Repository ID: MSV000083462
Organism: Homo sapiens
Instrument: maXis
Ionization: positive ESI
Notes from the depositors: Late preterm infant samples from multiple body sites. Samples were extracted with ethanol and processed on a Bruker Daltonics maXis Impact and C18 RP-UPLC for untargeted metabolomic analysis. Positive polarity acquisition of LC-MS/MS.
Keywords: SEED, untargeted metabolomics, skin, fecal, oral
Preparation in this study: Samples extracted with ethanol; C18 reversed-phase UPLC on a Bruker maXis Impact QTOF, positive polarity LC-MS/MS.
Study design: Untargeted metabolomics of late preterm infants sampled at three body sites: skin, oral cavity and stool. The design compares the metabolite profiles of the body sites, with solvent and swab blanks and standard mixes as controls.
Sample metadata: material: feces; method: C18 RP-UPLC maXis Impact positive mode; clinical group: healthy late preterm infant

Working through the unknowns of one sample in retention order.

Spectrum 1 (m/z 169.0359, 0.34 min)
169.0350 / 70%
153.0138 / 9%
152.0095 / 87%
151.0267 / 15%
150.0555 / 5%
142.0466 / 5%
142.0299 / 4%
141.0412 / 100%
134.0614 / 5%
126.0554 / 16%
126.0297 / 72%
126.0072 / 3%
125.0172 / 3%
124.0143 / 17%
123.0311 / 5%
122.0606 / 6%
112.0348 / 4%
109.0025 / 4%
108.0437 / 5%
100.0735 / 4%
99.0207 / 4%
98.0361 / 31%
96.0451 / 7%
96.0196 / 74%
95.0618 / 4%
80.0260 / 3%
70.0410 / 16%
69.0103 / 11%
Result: Likely Uric acid, O=c1[nH]c(=O)c2[nH]c(O)nc2[nH]1 (C5H4N4O3, [M+H]+).
Peaks:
169.0350 = C5H5N4O3+ precursor
151.0267 = C5H3N4O2+
141.0412 = C4H5N4O2+
126.0297 = C4H4N3O2+
124.0143 = C4H2N3O2+
123.0311 = C4H3N4O+
109.0025 = C4HN2O2+
99.0207 = C3H3N2O2+
98.0361 = C3H4N3O+
96.0196 = C3H2N3O+
69.0103 = C2HN2O+
Possible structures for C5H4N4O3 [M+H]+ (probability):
Uric acid, O=c1[nH]c(=O)c2[nH]c(O)nc2[nH]1 (85%)
2,4-dihydro-1H-pyrazolo[4,3-d]pyrimidine-3,5,7-trione, O=c1[nH]c(=O)c2[nH][nH]c(=O)c2[nH]1 (4%)
other (11%)

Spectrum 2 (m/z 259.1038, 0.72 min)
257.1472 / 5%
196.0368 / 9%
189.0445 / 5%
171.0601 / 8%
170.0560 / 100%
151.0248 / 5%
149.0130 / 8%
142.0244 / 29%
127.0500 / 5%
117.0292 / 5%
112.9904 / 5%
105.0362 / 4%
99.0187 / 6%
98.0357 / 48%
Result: Tentative composition C12H16N2NaO3+. Another ion of the same compound would help confirm this.
Peaks:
170.0560 = C9H9NNaO+
127.0500 = C5H7N2O2+
117.0292 = C3H5N2O3+
99.0187 = C3H3N2O2+

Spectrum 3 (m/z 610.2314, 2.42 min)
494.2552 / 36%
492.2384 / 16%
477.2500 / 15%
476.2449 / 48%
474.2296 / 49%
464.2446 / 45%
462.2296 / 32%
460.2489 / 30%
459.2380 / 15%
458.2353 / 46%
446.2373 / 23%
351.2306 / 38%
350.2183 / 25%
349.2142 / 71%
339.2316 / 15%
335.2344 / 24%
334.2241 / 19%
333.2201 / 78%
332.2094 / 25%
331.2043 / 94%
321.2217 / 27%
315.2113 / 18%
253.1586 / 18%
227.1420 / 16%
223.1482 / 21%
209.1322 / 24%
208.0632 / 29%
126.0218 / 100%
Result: Tentative composition C26H44NO11S2+. Another ion of the same compound would help confirm this.
Peaks:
351.2306 = C24H31O2+
349.2142 = C24H29O2+
339.2316 = C23H31O2+
335.2344 = C24H31O+
333.2201 = C24H29O+
331.2043 = C24H27O+
253.1586 = C18H21O+
227.1420 = C16H19O+
223.1482 = C17H19+
209.1322 = C16H17+
126.0218 = C2H8NO3S+

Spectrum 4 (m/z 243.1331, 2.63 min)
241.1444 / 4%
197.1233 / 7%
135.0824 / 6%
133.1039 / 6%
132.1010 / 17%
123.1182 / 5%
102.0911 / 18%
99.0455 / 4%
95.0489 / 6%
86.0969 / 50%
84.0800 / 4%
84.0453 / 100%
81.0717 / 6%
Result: Ion C11H19N2O4+, likely [M+H]+ of C11H18N2O4; structure open. Class: Carboxylic acids and derivatives.
Peaks:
135.0824 = C9H11O+
132.1010 = C6H14NO2+
123.1182 = C9H15+
102.0911 = C5H12NO+
99.0455 = C5H7O2+
95.0489 = C6H7O+
86.0969 = C5H12N+
84.0800 = C5H10N+
84.0453 = C4H6NO+
81.0717 = C6H9+
Possible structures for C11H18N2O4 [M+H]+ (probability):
Pyroglutamylleucine, CC(C)CC(NC(=O)C1CCC(=O)N1)C(=O)O (26%)
other (74%)

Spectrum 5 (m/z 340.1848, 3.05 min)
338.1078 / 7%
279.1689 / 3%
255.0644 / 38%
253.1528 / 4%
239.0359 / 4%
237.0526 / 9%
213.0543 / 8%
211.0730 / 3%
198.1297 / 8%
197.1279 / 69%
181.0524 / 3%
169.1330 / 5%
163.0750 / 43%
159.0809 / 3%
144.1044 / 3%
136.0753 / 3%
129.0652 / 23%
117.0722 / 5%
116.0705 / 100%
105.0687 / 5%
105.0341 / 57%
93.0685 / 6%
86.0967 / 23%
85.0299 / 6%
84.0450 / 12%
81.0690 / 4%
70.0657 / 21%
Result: Ion C16H26N3O5+, likely [M+H]+ of C16H25N3O5; structure open.
Peaks:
253.1528 = C13H21N2O3+
197.1279 = C10H17N2O2+
169.1330 = C9H17N2O+
163.0750 = C10H11O2+
129.0652 = C5H9N2O2+
116.0705 = C5H10NO2+
105.0687 = C8H9+
105.0341 = C7H5O+
93.0685 = C7H9+
86.0967 = C5H12N+
85.0299 = C4H5O2+
84.0450 = C4H6NO+
81.0690 = C6H9+
70.0657 = C4H8N+
Possible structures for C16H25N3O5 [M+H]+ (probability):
CCC(C)C(NC(=O)C1CCC(=O)N1)C(=O)N1CCCC1C(=O)O (33%)
CC(C)CC(NC(=O)C1CCC(=O)N1)C(=O)N1CCCC1C(=O)O (9%)
other (58%)

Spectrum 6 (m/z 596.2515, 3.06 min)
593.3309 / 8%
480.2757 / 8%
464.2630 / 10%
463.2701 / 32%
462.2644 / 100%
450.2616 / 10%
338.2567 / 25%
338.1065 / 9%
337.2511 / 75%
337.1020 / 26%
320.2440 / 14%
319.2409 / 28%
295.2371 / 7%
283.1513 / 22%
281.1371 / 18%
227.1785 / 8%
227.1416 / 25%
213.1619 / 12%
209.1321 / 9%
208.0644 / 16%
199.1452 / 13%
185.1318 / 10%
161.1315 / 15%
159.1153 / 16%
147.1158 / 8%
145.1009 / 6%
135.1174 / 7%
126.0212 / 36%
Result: [M+H]+ of C26H45NO10S2; a weak lead is 3-Sulfocholyltaurine, CC(CCC(=O)NCCS(=O)(=O)O)C1CCC2C3C(O)CC4CC(OS(=O)(=O)O)CCC4(C)C3CC(O)C12C or something close to it.
Peaks:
337.2511 = C24H33O+
319.2409 = C24H31+
227.1785 = C17H23+
227.1416 = C16H19O+
213.1619 = C16H21+
209.1321 = C16H17+
208.0644 = C7H14NO4S+
185.1318 = C14H17+
161.1315 = C12H17+
159.1153 = C12H15+
147.1158 = C11H15+
145.1009 = C11H13+
135.1174 = C10H15+
126.0212 = C2H8NO3S+
Possible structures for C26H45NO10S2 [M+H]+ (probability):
3-Sulfocholyltaurine, CC(CCC(=O)NCCS(=O)(=O)O)C1CCC2C3C(O)CC4CC(OS(=O)(=O)O)CCC4(C)C3CC(O)C12C (34%)
CC(CCC(=O)NCCS(=O)(=O)O)C1CCC2C3C(OS(=O)(=O)O)CC4CC(O)CCC4(C)C3CC(O)C12C (13%)
CC(CCC(=O)NCCS(=O)(=O)O)C1CCC2C3C(OS(=O)(=O)O)C(O)C4CC(O)CCC4(C)C3CCC12C (6%)
other (47%)

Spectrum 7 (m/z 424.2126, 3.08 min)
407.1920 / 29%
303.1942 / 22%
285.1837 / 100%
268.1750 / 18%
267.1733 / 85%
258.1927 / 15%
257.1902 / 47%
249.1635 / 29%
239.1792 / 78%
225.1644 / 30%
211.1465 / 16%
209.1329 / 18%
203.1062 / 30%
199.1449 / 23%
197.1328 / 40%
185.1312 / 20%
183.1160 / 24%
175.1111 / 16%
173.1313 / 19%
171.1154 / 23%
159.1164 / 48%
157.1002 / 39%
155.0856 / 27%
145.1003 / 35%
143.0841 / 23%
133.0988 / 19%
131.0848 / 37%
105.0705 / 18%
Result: Tentative composition C22H34NO5S+.
Peaks:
407.1920 = C22H31O5S+
303.1942 = C19H27O3+
285.1837 = C19H25O2+
267.1733 = C19H23O+
257.1902 = C18H25O+
249.1635 = C19H21+
239.1792 = C18H23+
225.1644 = C17H21+
211.1465 = C16H19+
209.1329 = C16H17+
203.1062 = C13H15O2+
197.1328 = C15H17+
185.1312 = C14H17+
183.1160 = C14H15+
175.1111 = C12H15O+
173.1313 = C13H17+
171.1154 = C13H15+
159.1164 = C12H15+
157.1002 = C12H13+
155.0856 = C12H11+
145.1003 = C11H13+
143.0841 = C11H11+
131.0848 = C10H11+
105.0705 = C8H9+

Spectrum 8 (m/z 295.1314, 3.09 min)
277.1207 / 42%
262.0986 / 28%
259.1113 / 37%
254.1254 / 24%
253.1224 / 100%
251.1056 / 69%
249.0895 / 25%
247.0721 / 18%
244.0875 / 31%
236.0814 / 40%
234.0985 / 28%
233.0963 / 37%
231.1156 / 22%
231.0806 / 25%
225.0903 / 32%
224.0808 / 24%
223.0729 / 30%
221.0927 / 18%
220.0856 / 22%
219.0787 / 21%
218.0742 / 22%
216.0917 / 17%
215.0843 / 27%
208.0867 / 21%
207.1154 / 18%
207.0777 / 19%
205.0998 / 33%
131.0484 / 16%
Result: Tentative composition C19H19O3+.
Peaks:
277.1207 = C19H17O2+
259.1113 = C19H15O+
253.1224 = C17H17O2+
251.1056 = C17H15O2+
249.0895 = C17H13O2+
233.0963 = C17H13O+
231.1156 = C18H15+
231.0806 = C17H11O+
225.0903 = C15H13O2+
219.0787 = C16H11O+
215.0843 = C17H11+
207.1154 = C16H15+
205.0998 = C16H13+
131.0484 = C9H7O+
